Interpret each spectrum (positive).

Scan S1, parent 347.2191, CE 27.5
strong (>30%): 347.2182 [C19H32NaO4+ (precursor)]
weak (<5%): 92.0934 93.0700 [C7H9+] 67.0548 [C5H7+] 81.0702 [C6H9+] 91.0546 [C7H7+] 95.0857 [C7H11+] 107.0858 [C8H11+] 71.0863 [C5H11+] 145.1007 [C11H13+] 57.0706 [C4H9+] 98.1268 109.1010 [C8H13+] 119.0854 [C9H11+] 159.1170 [C12H15+] 234.1541 157.1007 [C12H13+]
Identity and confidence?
Best ion formula, uncertain: C19H32NaO4+. Estimated probability 0.76.
Candidates for C19H32O4 [M+Na]+, with the chance of each: Protolichesterinic acid, C=C1C(=O)OC(CCCCCCCCCCCCC)C1C(=O)O (0.29); none of these (0.71)

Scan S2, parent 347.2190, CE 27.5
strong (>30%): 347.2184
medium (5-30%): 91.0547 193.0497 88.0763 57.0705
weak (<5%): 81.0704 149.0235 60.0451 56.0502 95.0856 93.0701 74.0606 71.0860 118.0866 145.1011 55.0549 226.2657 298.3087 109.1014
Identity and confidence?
Small ions: 145.1011 C11H13+, 118.0866 C5H12NO2+, 109.1014 C8H13+, 95.0856 C7H11+, 93.0701 C7H9+, 91.0547 C7H7+, 88.0763 C4H10NO+, 81.0704 C6H9+, 74.0606 C3H8NO+, 71.0860 C5H11+, 60.0451 C2H6NO+, 57.0705 C4H9+, 56.0502 C3H6N+, 55.0549 C4H7+. Possible markers: 91.0547 (benzyl or tropylium).

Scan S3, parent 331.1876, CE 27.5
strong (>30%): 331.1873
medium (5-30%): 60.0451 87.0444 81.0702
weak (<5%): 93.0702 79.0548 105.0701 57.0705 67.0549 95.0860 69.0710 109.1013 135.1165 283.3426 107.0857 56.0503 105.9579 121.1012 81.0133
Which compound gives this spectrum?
Small ions: 135.1165 C10H15+, 121.1012 C9H13+, 109.1013 C8H13+, 107.0857 C8H11+, 105.0701 C8H9+, 95.0860 C7H11+, 93.0702 C7H9+, 87.0444 C4H7O2+, 81.0702 C6H9+, 79.0548 C6H7+, 67.0549 C5H7+, 60.0451 C2H6NO+, 57.0705 C4H9+, 56.0503 C3H6N+.

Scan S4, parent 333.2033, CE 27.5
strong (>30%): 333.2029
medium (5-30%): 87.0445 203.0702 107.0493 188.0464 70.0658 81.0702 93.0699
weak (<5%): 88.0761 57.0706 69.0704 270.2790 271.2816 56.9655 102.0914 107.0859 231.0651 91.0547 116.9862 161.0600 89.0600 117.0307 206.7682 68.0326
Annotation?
Small ions: 107.0859 C8H11+, 107.0493 C7H7O+, 102.0914 C5H12NO+, 93.0699 C7H9+, 91.0547 C7H7+, 89.0600 C4H9O2+, 88.0761 C4H10NO+, 87.0445 C4H7O2+, 81.0702 C6H9+, 70.0658 C4H8N+, 69.0704 C5H9+, 57.0706 C4H9+. Possible markers: 91.0547 (benzyl or tropylium), 89.0600 (polyethylene glycol unit), 70.0658 (proline immonium).

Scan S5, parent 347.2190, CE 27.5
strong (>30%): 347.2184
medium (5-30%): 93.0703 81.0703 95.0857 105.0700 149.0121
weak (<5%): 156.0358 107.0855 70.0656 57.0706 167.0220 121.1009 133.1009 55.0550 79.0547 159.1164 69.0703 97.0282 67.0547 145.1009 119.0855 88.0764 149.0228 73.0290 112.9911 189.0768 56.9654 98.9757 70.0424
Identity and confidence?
Small ions: 145.1009 C11H13+, 133.1009 C10H13+, 121.1009 C9H13+, 119.0855 C9H11+, 107.0855 C8H11+, 105.0700 C8H9+, 95.0857 C7H11+, 93.0703 C7H9+, 88.0764 C4H10NO+, 81.0703 C6H9+, 79.0547 C6H7+, 73.0290 C3H5O2+, 70.0656 C4H8N+, 69.0703 C5H9+, 67.0547 C5H7+, 57.0706 C4H9+, 55.0550 C4H7+. Possible markers: 70.0656 (proline immonium).

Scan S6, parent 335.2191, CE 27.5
strong (>30%): 335.2193 [C18H32NaO4+ (precursor)]
medium (5-30%): 67.0549 [C5H7+] 81.0703 [C6H9+] 95.0859 [C7H11+] 93.0703 [C7H9+] 105.0702 [C8H9+] 79.0548 [C6H7+] 91.0545 [C7H7+]
weak (<5%): 121.1016 [C9H13+] 55.0550 [C4H7+] 57.0341 [C3H5O+] 107.0857 [C8H11+] 109.1014 [C8H13+] 133.1014 [C10H13+] 119.0855 [C9H11+] 69.0705 [C5H9+] 177.0543 178.0621 233.1179 146.0492 98.9477 242.8647 79.9587
Annotation?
C18H32NaO4+; most likely C18H32O4 as [M+Na]+. No structure assigned. Estimated probability 0.74.

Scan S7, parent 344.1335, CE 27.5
strong (>30%): 147.0438 [C9H7O2+]
medium (5-30%): 165.0543 [C9H9O3+] 119.0491 [C8H7O+] 85.0288 [C4H5O2+] 91.0544 [C7H7+]
weak (<5%): 97.0287 69.0341 127.0387 145.0491 123.0439
What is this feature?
[M+NH4]+ of C15H18O8; a weak lead is Coumaroyl Hexoside, O=C(C=Cc1ccc(O)cc1)OC1OC(CO)C(O)C(O)C1O or something close to it. Estimated probability 0.55.
Candidates for C15H18O8 [M+NH4]+, with the chance of each: Coumaroyl Hexoside, O=C(C=Cc1ccc(O)cc1)OC1OC(CO)C(O)C(O)C1O (0.55); O=C(C=Cc1ccccc1O)OC1OC(CO)C(O)C(O)C1O (0.05); O=C(C=Cc1ccc(O)cc1)OCC1OC(O)C(O)C(O)C1O (0.04); O=C(O)C=Cc1ccc(OC2OC(CO)C(O)C(O)C2O)cc1 (0.04); none of these (0.32)

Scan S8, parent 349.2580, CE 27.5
strong (>30%): 149.1323 [C11H17+] 95.0858 [C7H11+] 109.1014 [C8H13+] 93.0702 [C7H9+] 81.0704 [C6H9+] 85.0652 [C5H9O+] 167.1428 [C11H19O+] 69.0705 [C5H9+] 107.0857 [C8H11+] 123.1168 [C9H15+] 295.2262 [C18H31O3+]
medium (5-30%): 67.0549 [C5H7+] 121.1013 [C9H13+] 277.2154 [C18H29O2+] 100.1124 55.0550 [C4H7+] 83.0859 [C6H11+] 79.0547 [C6H7+] 111.0807 [C7H11O+] 91.0545 [C7H7+] 105.0700 [C8H9+] 71.0497 [C4H7O+] 133.1013 [C10H13+] 119.0856 [C9H11+] 259.2045 135.1166 [C10H15+] 147.1165 [C11H15+] 57.0704 [C4H9+] 313.2365 [C18H33O4+] 170.1253 85.0287 [C4H5O2+] 175.1479 [C13H19+] 99.0805 [C6H11O+] 109.0648 [C7H9O+]
weak (<5%): 95.0493 [C6H7O+] 169.1222 [C10H17O2+]
What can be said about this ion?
Best ion formula, uncertain: C18H37O6+. Estimated probability 0.81.

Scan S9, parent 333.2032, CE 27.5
strong (>30%): 333.2026 [C18H30NaO4+ (precursor)]
weak (<5%): 107.0855 [C8H11+] 67.0546 [C5H7+] 93.0702 [C7H9+] 91.0543 [C7H7+] 98.9758 81.0703 [C6H9+] 116.9858 134.9963 79.0546 [C6H7+] 95.0859 [C7H11+] 315.1940 [C18H28NaO3+] 145.1014 [C11H13+] 119.0857 [C9H11+] 123.0804 [C8H11O+] 63.9819
Annotation?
Best ion formula, uncertain: C18H30NaO4+. Estimated probability 0.69.

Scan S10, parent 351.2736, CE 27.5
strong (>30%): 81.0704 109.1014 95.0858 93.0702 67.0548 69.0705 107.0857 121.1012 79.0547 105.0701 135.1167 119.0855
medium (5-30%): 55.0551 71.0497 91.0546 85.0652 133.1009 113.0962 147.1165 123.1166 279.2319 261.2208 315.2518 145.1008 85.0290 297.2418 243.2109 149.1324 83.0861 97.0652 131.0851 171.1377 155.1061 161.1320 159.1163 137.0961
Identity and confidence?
Neutral losses: 2 H2O to 315.2518, 3 H2O to 297.2418. Ranked ion formulas (unconfirmed): C18H39O6+ 0.78. The first would be C18H38O6 as [M+H]+. Under C18H39O6+: fragments: 315.2518 C18H35O4+, 297.2418 C18H33O3+, 279.2319 C18H31O2+, 261.2208 C18H29O+, 171.1377 C10H19O2+, 161.1320 C12H17+, 159.1163 C12H15+, 155.1061 C9H15O2+, 149.1324 C11H17+, 147.1165 C11H15+, 145.1008 C11H13+, 137.0961 C9H13O+, 135.1167 C10H15+, 133.1009 C10H13+, 131.0851 C10H11+, 123.1166 C9H15+, 121.1012 C9H13+, 119.0855 C9H11+, 113.0962 C7H13O+, 109.1014 C8H13+, 107.0857 C8H11+, 105.0701 C8H9+, 97.0652 C6H9O+, 95.0858 C7H11+, 93.0702 C7H9+, 91.0546 C7H7+, 85.0652 C5H9O+, 85.0290 C4H5O2+, 83.0861 C6H11+, 81.0704 C6H9+, 79.0547 C6H7+, 71.0497 C4H7O+, 69.0705 C5H9+, 67.0548 C5H7+, 55.0551 C4H7+.

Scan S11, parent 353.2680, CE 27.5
strong (>30%): 67.0549 [C5H7+] 81.0703 [C6H9+] 95.0858 [C7H11+] 93.0702 [C7H9+] 79.0547 [C6H7+] 261.2204 [C18H29O+] 107.0857 [C8H11+]
medium (5-30%): 91.0546 [C7H7+] 121.1011 [C9H13+] 109.1014 [C8H13+] 135.1165 [C10H15+] 131.0853 [C10H11+] 243.2098 [C18H27+] 353.2676 [C21H37O4+ (precursor)] 105.0700 [C8H9+] 55.0550 [C4H7+] 149.1324 [C11H17+] 119.0856 [C9H11+] 145.1007 [C11H13+] 173.1323 [C13H17+] 133.1010 [C10H13+] 69.0705 [C5H9+] 163.1479 [C12H19+] 117.0699 [C9H9+] 159.1165 [C12H15+] 147.1166 [C11H15+] 161.1323 [C12H17+] 123.1166 [C9H15+] 187.1484 [C14H19+] 335.2567 83.0859 [C6H11+] 95.0495 [C6H7O+]
weak (<5%): 57.0343 57.0704 97.0651 137.1323
Annotation?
Tentatively the lipid MG 18:3 (C21H36O4, [M+H]+). Estimated probability 0.57.

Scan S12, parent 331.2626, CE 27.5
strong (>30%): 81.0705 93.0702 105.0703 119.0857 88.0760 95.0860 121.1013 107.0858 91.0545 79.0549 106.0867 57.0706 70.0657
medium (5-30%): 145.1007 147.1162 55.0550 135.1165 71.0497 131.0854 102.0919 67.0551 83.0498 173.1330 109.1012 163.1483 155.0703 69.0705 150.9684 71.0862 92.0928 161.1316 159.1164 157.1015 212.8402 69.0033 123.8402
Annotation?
Small ions: 173.1330 C13H17+, 163.1483 C12H19+, 159.1164 C12H15+, 157.1015 C12H13+, 147.1162 C11H15+, 145.1007 C11H13+, 135.1165 C10H15+, 131.0854 C10H11+, 121.1013 C9H13+, 119.0857 C9H11+, 109.1012 C8H13+, 107.0858 C8H11+, 106.0867 C4H12NO2+, 105.0703 C8H9+, 102.0919 C5H12NO+, 95.0860 C7H11+, 93.0702 C7H9+, 91.0545 C7H7+, 88.0760 C4H10NO+, 83.0498 C5H7O+, 81.0705 C6H9+, 79.0549 C6H7+, 71.0862 C5H11+, 71.0497 C4H7O+, 70.0657 C4H8N+, 69.0705 C5H9+, 57.0706 C4H9+. Possible markers: 91.0545 (benzyl or tropylium), 70.0657 (proline immonium).

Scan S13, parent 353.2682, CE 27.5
strong (>30%): 81.0703 [C6H9+] 67.0549 [C5H7+] 95.0858 [C7H11+] 93.0702 [C7H9+] 261.2207 [C18H29O+] 79.0547 [C6H7+] 107.0857 [C8H11+] 109.1014 [C8H13+]
medium (5-30%): 121.1012 [C9H13+] 91.0546 [C7H7+] 135.1167 [C10H15+] 131.0854 [C10H11+] 353.2682 [C21H37O4+ (precursor)] 105.0701 [C8H9+] 123.1167 [C9H15+] 149.1322 [C11H17+] 243.2102 [C18H27+] 55.0550 [C4H7+] 119.0855 [C9H11+] 69.0705 [C5H9+] 145.1010 [C11H13+] 159.1166 [C12H15+] 133.1009 [C10H13+] 335.2575 [C21H35O3+] 173.1322 [C13H17+] 147.1165 [C11H15+] 117.0699 [C9H9+] 57.0343 [C3H5O+] 161.1321 [C12H17+] 163.1481 [C12H19+] 83.0861 [C6H11+]
weak (<5%): 137.1328 [C10H17+] 187.1476 [C14H19+] 57.0708 [C4H9+] 95.0494 279.2318
What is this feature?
Tentatively the lipid MG 18:3 (C21H36O4, [M+H]+). Estimated probability 0.57.

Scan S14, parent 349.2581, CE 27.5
strong (>30%): 60.0451 81.0704 [C6H9+] 95.0858 [C7H11+] 69.0705 [C5H9+] 295.2257 [C18H31O3+] 93.0703 [C7H9+] 277.2151 [C18H29O2+] 107.0858 [C8H11+] 109.1013 [C8H13+] 67.0549 [C5H7+]
medium (5-30%): 313.2349 121.1012 [C9H13+] 149.1322 [C11H17+] 105.0701 [C8H9+] 133.1011 [C10H13+] 79.0548 [C6H7+] 119.0857 [C9H11+] 161.1321 [C12H17+] 91.0546 [C7H7+] 97.0651 [C6H9O+] 123.1169 [C9H15+] 135.1168 [C10H15+] 331.2659 55.0550 [C4H7+] 179.1426 [C12H19O+] 259.2053 [C18H27O+] 139.1117 [C9H15O+] 123.0802 [C8H11O+] 147.1168 [C11H15+] 175.1480 [C13H19+] 83.0860 [C6H11+] 109.0648 [C7H9O+] 61.0485 151.1481 [C11H19+] 151.1117 [C10H15O+] 125.0959 [C8H13O+]
What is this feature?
C18H37O6+; most likely C18H36O6 as [M+H]+. No structure assigned. Estimated probability 0.96.
Candidates for C18H36O6 [M+H]+, with the chance of each: 9,10,12,13-Tetrahydroxyoctadecanoic acid, CCCCCC(O)C(O)CC(O)C(O)CCCCCCCC(=O)O (0.19); O=C(O)CCCCCCCC(O)CCC(O)C(O)CCCCCO (in silico) (0.05); none of these (0.76)

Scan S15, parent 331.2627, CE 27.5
strong (>30%): 93.0703 [C7H9+] 105.0701 [C8H9+] 95.0858 [C7H11+] 119.0855 [C9H11+] 121.1011 [C9H13+] 81.0704 [C6H9+] 107.0857 [C8H11+] 71.0498 [C4H7O+] 145.1012 [C11H13+] 91.0546 [C7H7+] 79.0547 [C6H7+] 133.1010 [C10H13+] 159.1169 [C12H15+] 109.1013 [C8H13+]
medium (5-30%): 163.1481 [C12H19+] 147.1164 [C11H15+] 67.0550 [C5H7+] 131.0853 [C10H11+] 55.0550 [C4H7+] 173.1317 [C13H17+] 69.0705 [C5H9+] 111.0807 [C7H11O+] 135.1169 [C10H15+] 109.0651 [C7H9O+] 95.0495 [C6H7O+] 137.0963 [C9H13O+] 143.0854 [C11H11+] 117.0700 [C9H9+] 161.1327 [C12H17+] 113.0964 [C7H13O+] 157.1009 [C12H13+] 255.2102 [C19H27+] 88.0760 70.0657 149.1323 [C11H17+] 189.1635 [C14H21+]
What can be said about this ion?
Tentatively the lipid FA 22:4;O (C22H36O3, [M+H-H2O]+). Estimated probability 0.80.

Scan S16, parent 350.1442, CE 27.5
strong (>30%): 139.0388 [C7H7O3+] 171.0648 [C8H11O4+] 111.0442 [C6H7O2+]
medium (5-30%): 85.0288 [C4H5O2+] 65.0392 [C5H5+] 93.0339 [C6H5O+] 83.0497 [C5H7O+] 97.0286 [C5H5O2+] 69.0341 [C4H5O+]
weak (<5%): 121.0395 81.0338 68.9977 127.0390 61.0290 156.0411
What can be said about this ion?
[M+NH4]+ of C14H20O9; a weak lead is COc1ccc(O)c(OC2OC(CO)C(O)C(O)C2O)c1OC or something close to it. Likely class: Organooxygen compounds. Estimated probability 0.51.
Candidates for C14H20O9 [M+NH4]+, with the chance of each: Koaburaside, COc1cc(OC2OC(CO)C(O)C(O)C2O)cc(OC)c1O (0.23); Leonuriside A, COc1cc(O)cc(OC)c1OC1OC(CO)C(O)C(O)C1O (0.10); COc1ccc(O)c(OC2OC(CO)C(O)C(O)C2O)c1OC (0.05); none of these (0.62)

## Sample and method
Organism listed for the study: Cercis glabra
MS platform: Q Exactive
Dataset: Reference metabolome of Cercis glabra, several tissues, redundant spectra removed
